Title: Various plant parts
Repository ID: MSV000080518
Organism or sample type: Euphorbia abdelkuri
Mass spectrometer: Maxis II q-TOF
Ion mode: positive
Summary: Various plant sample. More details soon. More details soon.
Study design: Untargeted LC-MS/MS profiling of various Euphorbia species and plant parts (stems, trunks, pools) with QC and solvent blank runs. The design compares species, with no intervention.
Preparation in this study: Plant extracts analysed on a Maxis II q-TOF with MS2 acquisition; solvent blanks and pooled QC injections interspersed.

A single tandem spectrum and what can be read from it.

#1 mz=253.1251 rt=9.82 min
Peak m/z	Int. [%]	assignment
253.1220	33	C17H17O2+ precursor
235.1123	33	C17H15O+ (loss of H2O)
217.1040	16
207.1174	56	C16H15+ (loss of CH2O2)
193.1044	38
192.0946	8
179.0866	14	C14H11+ (loss of C3H6O2)
169.0998	15
168.0952	60
167.0870	100	C13H11+ (loss of C4H6O2)
165.0719	10
155.0846	7	C12H11+ (loss of C5H6O2)
142.0749	13
141.0712	23	C11H9+
129.0673	10
117.0749	10
107.0472	10	C7H7O+
91.0533	28	C7H7+
What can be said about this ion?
Best ion formula, uncertain: C17H17O2+. This ion alone may not settle the call.
